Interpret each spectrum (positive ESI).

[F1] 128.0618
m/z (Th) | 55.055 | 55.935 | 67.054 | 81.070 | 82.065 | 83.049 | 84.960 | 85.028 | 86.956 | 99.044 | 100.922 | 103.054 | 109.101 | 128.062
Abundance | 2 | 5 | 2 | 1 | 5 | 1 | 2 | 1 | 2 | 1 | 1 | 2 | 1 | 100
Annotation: Reads as inorganic or metal-containing ion. This scan alone may not settle the call. RT 283 s.

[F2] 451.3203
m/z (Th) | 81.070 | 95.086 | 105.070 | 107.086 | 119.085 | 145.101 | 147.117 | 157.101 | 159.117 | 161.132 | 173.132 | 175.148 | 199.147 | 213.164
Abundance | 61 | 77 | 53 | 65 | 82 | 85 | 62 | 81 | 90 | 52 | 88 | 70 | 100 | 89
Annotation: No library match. No confident formula. Fragments with one fitting formula: 173.132 C13H17+, 161.132 C12H17+, 159.117 C12H15+, 157.101 C12H13+, 147.117 C11H15+, 145.101 C11H13+, 119.085 C9H11+, 107.086 C8H11+, 105.070 C8H9+, 95.086 C7H11+, 81.070 C6H9+. RT 270 s.

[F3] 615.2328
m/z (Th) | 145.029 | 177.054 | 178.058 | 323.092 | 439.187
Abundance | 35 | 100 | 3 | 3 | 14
label | C9H5O2+ | C10H9O3+ | - | - | C24H27N2O6+
Annotation: Tentative composition C34H35N2O9+. RT 267 s.

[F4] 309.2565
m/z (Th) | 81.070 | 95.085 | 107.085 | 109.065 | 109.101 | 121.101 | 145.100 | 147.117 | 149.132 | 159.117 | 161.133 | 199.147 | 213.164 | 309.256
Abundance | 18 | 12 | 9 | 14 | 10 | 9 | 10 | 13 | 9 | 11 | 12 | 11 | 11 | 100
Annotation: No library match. No confident formula. Fragments with one fitting formula: 161.133 C12H17+, 159.117 C12H15+, 149.132 C11H17+, 147.117 C11H15+, 145.100 C11H13+, 121.101 C9H13+, 109.101 C8H13+, 109.065 C7H9O+, 107.085 C8H11+, 95.085 C7H11+, 81.070 C6H9+. RT 272 s.

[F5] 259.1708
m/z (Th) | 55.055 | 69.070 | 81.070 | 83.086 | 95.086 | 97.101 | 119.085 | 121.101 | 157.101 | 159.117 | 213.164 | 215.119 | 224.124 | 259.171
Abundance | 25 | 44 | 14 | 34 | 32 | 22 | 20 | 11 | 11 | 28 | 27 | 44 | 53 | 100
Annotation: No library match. No confident formula. Fragments with one fitting formula: 159.117 C12H15+, 157.101 C12H13+, 121.101 C9H13+, 119.085 C9H11+, 97.101 C7H13+, 95.086 C7H11+, 83.086 C6H11+, 81.070 C6H9+, 69.070 C5H9+, 55.055 C4H7+. RT 284 s.

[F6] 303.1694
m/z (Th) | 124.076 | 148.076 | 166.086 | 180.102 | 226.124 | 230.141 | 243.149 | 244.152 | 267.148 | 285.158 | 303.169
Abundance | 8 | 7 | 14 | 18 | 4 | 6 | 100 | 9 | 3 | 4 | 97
label | C7H10NO+ | C9H10NO+ | C9H12NO2+ | C10H14NO2+ | - | - | C15H19N2O+ loss of C2H4O2 | - | - | - | C17H23N2O3+ (precursor)
Annotation: Tentatively CCC1=C(C)C(=O)NC1=Cc1[nH]c(C)c(CCC(=O)O)c1C or a related isomer (C17H22N2O3, [M+H]+). Class: Tetrapyrroles and derivatives. RT 272 s.
Candidates for C17H22N2O3 [M+H]+, with the chance of each: 0.29 CCC1=C(C)C(=O)NC1=Cc1[nH]c(C)c(CCC(=O)O)c1C | 0.05 CCC1=C(CC)C(=Cc2[nH]cc(CCC(=O)O)c2C)NC1=O | 0.04 CCC1=C(C)C(=O)NC1=Cc1cc(C)c(CCCC(=O)O)[nH]1 | 0.62 something else

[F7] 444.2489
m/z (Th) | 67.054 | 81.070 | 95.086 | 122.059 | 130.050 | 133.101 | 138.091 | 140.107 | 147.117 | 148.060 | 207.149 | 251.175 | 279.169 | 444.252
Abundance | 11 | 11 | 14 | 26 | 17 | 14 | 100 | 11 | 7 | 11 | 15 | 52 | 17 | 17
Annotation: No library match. Tentative formulas, best first: C24H34N3O5+ 0.70. If right, neutral C24H33N3O5, [M+H]+. Under C24H34N3O5+: assigned ions: 279.169 C15H23N2O3+, 251.175 C14H23N2O2+, 207.149 C12H19N2O+, 148.060 C5H10NO4+, 147.117 C11H15+, 140.107 C8H14NO+, 138.091 C8H12NO+, 133.101 C10H13+, 130.050 C5H8NO3+, 122.059 C7H8NO+, 95.086 C7H11+, 81.070 C6H9+, 67.054 C5H7+. RT 284 s.

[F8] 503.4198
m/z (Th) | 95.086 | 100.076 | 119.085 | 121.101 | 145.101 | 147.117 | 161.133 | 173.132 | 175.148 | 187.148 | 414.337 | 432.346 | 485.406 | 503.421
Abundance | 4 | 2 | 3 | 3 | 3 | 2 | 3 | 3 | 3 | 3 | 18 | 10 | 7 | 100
label | C7H11+ | C5H10NO+ | C9H11+ | C9H13+ | C11H13+ | C11H15+ | C12H17+ | C13H17+ | C13H19+ | C14H19+ | C27H44NO2+ loss of C4H11NO | C27H46NO3+ loss of C4H9N | - | C31H55N2O3+ (precursor)
Annotation: Tentatively CC(CCC(=O)NCCCN1CCCC1)C1CCC2C3C(O)CC4CC(O)CCC4(C)C3CCC12C or a related isomer (C31H54N2O3, [M+H]+). Class: Steroids and steroid derivatives. RT 286 s.
Candidates for C31H54N2O3 [M+H]+, with the chance of each: 0.10 CC(CCC(=O)NCCCN1CCCC1)C1CCC2C3C(O)CC4CC(O)CCC4(C)C3CCC12C | 0.03 CC(CCC(=O)NCCCN1CCCC1)C1CCC2C3CCC4CC(O)CCC4(C)C3CC(O)C12C (in silico) | 0.87 something else

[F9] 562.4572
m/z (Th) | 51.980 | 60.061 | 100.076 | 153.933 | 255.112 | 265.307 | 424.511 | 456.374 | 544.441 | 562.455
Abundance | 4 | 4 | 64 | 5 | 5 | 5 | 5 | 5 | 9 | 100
label | - | - | C5H10NO+ | - | C15H15N2O2+ | - | - | - | - | C33H60N3O4+ (precursor)
Annotation: [M+H]+ of C33H59N3O4; best candidate, uncertain: N-acetyl-spermidine-CDCA, CC(=O)NCCCCNCCCNC(=O)CCC(C)C1CCC2C3C(O)CC4CC(O)CCC4(C)C3CCC12C. RT 276 s.
Candidates for C33H59N3O4 [M+H]+, with the chance of each: 0.51 N-acetyl-spermidine-CDCA, CC(=O)NCCCCNCCCNC(=O)CCC(C)C1CCC2C3C(O)CC4CC(O)CCC4(C)C3CCC12C | 0.12 CC(=O)NCCCCNCCCNC(=O)CCC(C)C1CCC2C3CCC4CC(O)CCC4(C)C3CC(O)C12C | 0.07 CC(=O)NCCCCNCCCNC(=O)CCC(C)C1CCC2C3CC(O)C4CC(O)CCC4(C)C3CCC12C | 0.30 something else

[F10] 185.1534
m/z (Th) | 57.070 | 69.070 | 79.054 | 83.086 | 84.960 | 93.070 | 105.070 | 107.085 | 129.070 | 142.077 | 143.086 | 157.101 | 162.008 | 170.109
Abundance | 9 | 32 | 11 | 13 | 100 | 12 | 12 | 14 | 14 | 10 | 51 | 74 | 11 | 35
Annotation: C11H21O2+; most likely C11H20O2 as [M+H]+. No structure assigned. Some main peaks are unassigned, so the spectrum may be mixed. RT 267 s.

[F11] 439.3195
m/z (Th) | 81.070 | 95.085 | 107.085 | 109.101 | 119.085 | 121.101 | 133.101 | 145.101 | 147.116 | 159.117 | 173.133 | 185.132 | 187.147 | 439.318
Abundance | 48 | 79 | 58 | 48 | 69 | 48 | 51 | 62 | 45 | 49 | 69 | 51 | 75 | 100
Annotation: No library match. No confident formula. Fragments with one fitting formula: 173.133 C13H17+, 159.117 C12H15+, 147.116 C11H15+, 145.101 C11H13+, 133.101 C10H13+, 121.101 C9H13+, 119.085 C9H11+, 109.101 C8H13+, 107.085 C8H11+, 95.085 C7H11+, 81.070 C6H9+. RT 279 s.

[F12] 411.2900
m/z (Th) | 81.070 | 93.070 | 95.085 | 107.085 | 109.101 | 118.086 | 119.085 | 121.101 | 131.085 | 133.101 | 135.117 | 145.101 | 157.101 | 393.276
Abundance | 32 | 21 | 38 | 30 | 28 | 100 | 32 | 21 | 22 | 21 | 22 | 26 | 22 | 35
label | C6H9+ | C7H9+ | C7H11+ | C8H11+ | C8H13+ | - | C9H11+ | C9H13+ | C10H11+ | C10H13+ | C10H15+ | C11H13+ | C12H13+ | -
Annotation: Tentative composition C27H39O3+. This scan alone may not settle the call. RT 282 s.
Candidates, with the chance of each: 0.06 CC(=O)OC1CC2C3(C)CCCC(C)(C)C3CCC2(C)C2CC=C(C=O)C(C=O)C12C as [M+H-H2O]+ | 0.03 CC(C=CC(O)C(C)(C)C(=O)O)C1CCC2C(=CC=C3CC(O)CC(O)C3)CCCC21C as [M+H-2H2O]+ | 0.03 CC(=O)OC1CCC2(C)C3CCC4(C)C(CC5CCCCC54C(C)=O)C3CC3OC32C1 as [M+H-H2O]+ | 0.88 something else

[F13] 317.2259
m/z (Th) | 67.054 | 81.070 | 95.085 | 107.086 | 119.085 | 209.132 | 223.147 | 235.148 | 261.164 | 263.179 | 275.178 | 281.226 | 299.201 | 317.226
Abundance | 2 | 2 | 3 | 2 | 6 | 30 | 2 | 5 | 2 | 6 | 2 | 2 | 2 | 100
label | C5H7+ | C6H9+ | C7H11+ | C8H11+ | C9H11+ | C16H17+ | C17H19+ loss of C7H10 | C18H19+ loss of C6H10 | C20H21+ loss of C4H8 | C20H23+ loss of C4H6 | C21H23+ loss of C3H6 | - | - | C24H29+ (precursor)
Annotation: Tentative composition C24H29+. RT 278 s.

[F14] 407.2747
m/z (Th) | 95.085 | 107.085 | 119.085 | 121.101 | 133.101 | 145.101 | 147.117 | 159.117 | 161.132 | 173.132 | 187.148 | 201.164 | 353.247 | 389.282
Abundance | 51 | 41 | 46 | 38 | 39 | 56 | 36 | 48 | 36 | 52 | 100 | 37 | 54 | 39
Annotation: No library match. No confident formula. Fragments with one fitting formula: 173.132 C13H17+, 161.132 C12H17+, 159.117 C12H15+, 147.117 C11H15+, 145.101 C11H13+, 133.101 C10H13+, 121.101 C9H13+, 119.085 C9H11+, 107.085 C8H11+, 95.085 C7H11+. RT 280 s.

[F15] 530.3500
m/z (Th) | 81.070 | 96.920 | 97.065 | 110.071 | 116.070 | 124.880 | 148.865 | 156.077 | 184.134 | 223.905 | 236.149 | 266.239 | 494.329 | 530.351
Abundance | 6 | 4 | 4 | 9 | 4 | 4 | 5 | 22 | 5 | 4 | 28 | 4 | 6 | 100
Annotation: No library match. No confident formula. Precursor loses 2 H2O to 494.329. Fragments with one fitting formula: 156.077 C6H10N3O2+, 116.070 C5H10NO2+, 110.071 C5H8N3+, 97.065 C6H9O+, 81.070 C6H9+. Possible markers: 110.071 (histidine immonium). RT 267 s.

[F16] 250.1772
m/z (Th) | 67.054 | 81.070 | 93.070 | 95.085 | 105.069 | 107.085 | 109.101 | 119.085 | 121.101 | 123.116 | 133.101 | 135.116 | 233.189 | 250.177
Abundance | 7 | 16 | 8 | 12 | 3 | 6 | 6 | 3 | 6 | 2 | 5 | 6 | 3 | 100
label | C5H7+ | C6H9+ | C7H9+ | C7H11+ | C8H9+ | C8H11+ | C8H13+ | C9H11+ | C9H13+ | C9H15+ | C10H13+ | C10H15+ | - | C13H25NNaO2+ (precursor)
Annotation: C13H25NNaO2+; most likely C13H25NO2 as [M+Na]+. No structure assigned. This ion alone may not settle the call. RT 283 s.

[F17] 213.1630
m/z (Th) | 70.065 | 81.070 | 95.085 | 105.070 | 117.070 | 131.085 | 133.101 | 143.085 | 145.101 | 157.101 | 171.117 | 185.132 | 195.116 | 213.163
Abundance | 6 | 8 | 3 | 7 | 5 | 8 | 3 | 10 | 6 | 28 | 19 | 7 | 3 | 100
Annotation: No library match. No confident formula. Precursor loses C2H4 to 185.132, C3H6 to 171.117, C4H8 to 157.101, C5H8 to 145.101. Fragments with one fitting formula: 171.117 C13H15+, 157.101 C12H13+, 145.101 C11H13+, 143.085 C11H11+, 133.101 C10H13+, 131.085 C10H11+, 117.070 C9H9+, 105.070 C8H9+, 95.085 C7H11+, 81.070 C6H9+. RT 282 s.

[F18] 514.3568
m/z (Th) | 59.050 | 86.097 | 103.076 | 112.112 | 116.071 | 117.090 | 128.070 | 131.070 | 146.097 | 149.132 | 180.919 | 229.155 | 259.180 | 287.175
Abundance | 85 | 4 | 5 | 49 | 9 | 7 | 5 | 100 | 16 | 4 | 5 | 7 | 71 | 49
label | C3H7O+ | - | C5H11O2+ | - | - | C6H13O2+ | - | C6H11O3+ | - | C11H17+ | - | - | - | -
Annotation: Tentative composition C24H52NO10+. RT 280 s.

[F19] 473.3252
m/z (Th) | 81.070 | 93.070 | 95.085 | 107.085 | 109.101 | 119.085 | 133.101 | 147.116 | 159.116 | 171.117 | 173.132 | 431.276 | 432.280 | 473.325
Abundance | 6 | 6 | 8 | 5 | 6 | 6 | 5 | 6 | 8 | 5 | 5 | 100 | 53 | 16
label | C6H9+ | C7H9+ | C7H11+ | C8H11+ | C8H13+ | C9H11+ | C10H13+ | C11H15+ | C12H15+ | C13H15+ | C13H17+ | C24H40NaO5+ loss of C3H6 | - | C27H46NaO5+ (precursor)
Annotation: Tentative composition C27H46NaO5+. RT 270 s.
Candidates for C27H46O5 [M+Na]+, with the chance of each: 0.30 CC(C)OC(=O)CCC(C)C1CCC2C3C(O)C(O)C4CC(O)CCC4(C)C3CCC12C | 0.04 CCCOC(=O)CCC(C)C1CCC2C3C(O)CC4CC(O)CCC4(C)C3CC(O)C12C | 0.03 CC(C)OC1CC2CC(O)CCC2(C)C2CC(O)C3(C)C(C(C)CCC(=O)O)CCC3C12 | 0.03 CC(C)OC(=O)CCC(C)C1CCC2C3C(O)CC4CC(O)CCC4(C)C3CC(O)C12C | 0.60 something else

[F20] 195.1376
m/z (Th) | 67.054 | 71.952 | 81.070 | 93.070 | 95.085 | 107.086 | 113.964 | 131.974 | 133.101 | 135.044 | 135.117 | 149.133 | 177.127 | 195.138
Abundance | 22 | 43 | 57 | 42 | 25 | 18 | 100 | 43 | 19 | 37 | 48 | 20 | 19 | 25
label | C5H7+ | - | C6H9+ | C7H9+ | C7H11+ | C8H11+ loss of C4H8O2 | - | - | C10H13+ loss of C2H6O2 | - | C10H15+ loss of C2H4O2 | C11H17+ loss of CH2O2 | C12H17O+ loss of H2O | C12H19O2+ (precursor)
Annotation: C12H19O2+; most likely C12H18O2 as [M+H]+. No structure assigned. Class: Lactones. RT 264 s.

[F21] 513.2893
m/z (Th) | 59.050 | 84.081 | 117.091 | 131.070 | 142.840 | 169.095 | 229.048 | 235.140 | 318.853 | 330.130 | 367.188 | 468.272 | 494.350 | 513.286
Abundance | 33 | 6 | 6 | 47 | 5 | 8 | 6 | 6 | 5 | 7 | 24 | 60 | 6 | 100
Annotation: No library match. No confident formula. Fragments with one fitting formula: 117.091 C6H13O2+, 84.081 C5H10N+, 59.050 C3H7O+. RT 279 s.

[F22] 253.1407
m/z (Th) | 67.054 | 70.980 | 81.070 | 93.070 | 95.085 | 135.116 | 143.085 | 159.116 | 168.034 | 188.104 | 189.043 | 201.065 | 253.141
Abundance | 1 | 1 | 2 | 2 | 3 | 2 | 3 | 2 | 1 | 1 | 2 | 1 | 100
label | C5H7+ | - | C6H9+ | C7H9+ | C7H11+ | C10H15+ | C11H11+ | C12H15+ loss of H7NaO4 | - | - | - | - | C12H22NaO4+ (precursor)
Annotation: Tentative composition C12H22NaO4+. This scan alone may not settle the call. RT 266 s.
Candidates for C12H22O4 [M+Na]+, with the chance of each: 0.34 Dodecanedioic acid, O=C(O)CCCCCCCCCCC(=O)O | 0.66 something else

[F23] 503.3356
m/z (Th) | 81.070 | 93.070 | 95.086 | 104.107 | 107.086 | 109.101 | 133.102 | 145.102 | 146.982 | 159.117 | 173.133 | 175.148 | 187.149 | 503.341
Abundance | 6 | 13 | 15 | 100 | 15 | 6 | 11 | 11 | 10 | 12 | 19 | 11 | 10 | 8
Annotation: Ion formula C30H47O6+; adduct and structure open. Some main peaks are unassigned, so the spectrum may be mixed. RT 277 s.

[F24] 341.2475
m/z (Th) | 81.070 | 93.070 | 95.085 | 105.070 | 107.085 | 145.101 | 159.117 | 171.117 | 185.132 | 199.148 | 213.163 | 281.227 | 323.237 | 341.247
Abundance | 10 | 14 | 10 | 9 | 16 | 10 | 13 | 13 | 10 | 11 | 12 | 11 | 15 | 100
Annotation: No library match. No confident formula. Precursor loses H2O to 323.237, C2H4O2 to 281.227. Fragments with one fitting formula: 171.117 C13H15+, 159.117 C12H15+, 145.101 C11H13+, 107.085 C8H11+, 105.070 C8H9+, 95.085 C7H11+, 93.070 C7H9+, 81.070 C6H9+. RT 275 s.

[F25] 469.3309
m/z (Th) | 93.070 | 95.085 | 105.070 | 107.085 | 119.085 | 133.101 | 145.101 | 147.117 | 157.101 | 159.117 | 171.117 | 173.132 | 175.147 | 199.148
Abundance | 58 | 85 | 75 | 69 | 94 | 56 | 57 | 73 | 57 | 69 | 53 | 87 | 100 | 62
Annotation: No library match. No confident formula. Fragments with one fitting formula: 173.132 C13H17+, 171.117 C13H15+, 159.117 C12H15+, 157.101 C12H13+, 147.117 C11H15+, 145.101 C11H13+, 133.101 C10H13+, 119.085 C9H11+, 107.085 C8H11+, 105.070 C8H9+, 95.085 C7H11+, 93.070 C7H9+. RT 269 s.

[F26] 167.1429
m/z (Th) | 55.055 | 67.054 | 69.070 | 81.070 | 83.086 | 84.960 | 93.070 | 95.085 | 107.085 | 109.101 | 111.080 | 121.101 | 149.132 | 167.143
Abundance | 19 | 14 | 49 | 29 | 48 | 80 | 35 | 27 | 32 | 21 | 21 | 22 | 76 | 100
label | C4H7+ | C5H7+ | C5H9+ loss of C6H10O | C6H9+ loss of C5H10O | C6H11+ loss of C5H8O | - | C7H9+ loss of C4H10O | C7H11+ loss of C4H8O | C8H11+ loss of C3H8O | C8H13+ loss of C3H6O | C7H11O+ loss of C4H8 | C9H13+ loss of C2H6O | C11H17+ loss of H2O | C11H19O+ (precursor)
Annotation: Ion formula C11H19O+; adduct and structure open. RT 265 s.

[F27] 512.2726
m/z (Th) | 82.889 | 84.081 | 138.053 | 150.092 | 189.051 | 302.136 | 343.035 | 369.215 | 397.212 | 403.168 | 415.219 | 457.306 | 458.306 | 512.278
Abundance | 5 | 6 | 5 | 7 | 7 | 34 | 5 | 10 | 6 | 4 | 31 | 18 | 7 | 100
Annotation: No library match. No confident formula. Fragments with one fitting formula: 150.092 C9H12NO+, 84.081 C5H10N+. Possible markers: 84.081 (lysine or pipecolate immonium). RT 273 s.

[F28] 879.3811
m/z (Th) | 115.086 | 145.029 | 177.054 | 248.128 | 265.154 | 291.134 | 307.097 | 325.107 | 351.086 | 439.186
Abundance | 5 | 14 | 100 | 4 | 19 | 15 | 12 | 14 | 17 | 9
label | C5H11N2O+ | C9H5O2+ | C10H9O3+ | - | C14H21N2O3+ | C15H19N2O4+ | - | - | - | C24H27N2O6+
Annotation: Tentative composition C48H55N4O12+. RT 268 s.

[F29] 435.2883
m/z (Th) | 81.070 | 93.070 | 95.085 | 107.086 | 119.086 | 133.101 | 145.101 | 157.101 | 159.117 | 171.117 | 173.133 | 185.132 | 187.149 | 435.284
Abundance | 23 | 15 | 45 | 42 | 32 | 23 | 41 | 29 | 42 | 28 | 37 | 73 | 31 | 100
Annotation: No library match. Tentative formulas, best first: C29H39O3+ 0.80; C22H44O6P+ 0.18. Under C29H39O3+: fragments: 187.149 C14H19+, 185.132 C14H17+, 173.133 C13H17+, 171.117 C13H15+, 159.117 C12H15+, 157.101 C12H13+, 145.101 C11H13+, 133.101 C10H13+, 119.086 C9H11+, 107.086 C8H11+, 95.085 C7H11+, 93.070 C7H9+, 81.070 C6H9+. RT 284 s.

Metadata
Sample origin: Mus musculus
Instrument: Q Exactive
Sleep: ad libitum
Extract: methanol-water (1:1)
Material: stool
Strain: C57BL/6N
Method: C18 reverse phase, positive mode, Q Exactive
Latitude and longitude as deposited: 42.06 N, 87.67 W
Treatment: MV
Time: pre sleep deprivation
Title: ONR Primary - Stool
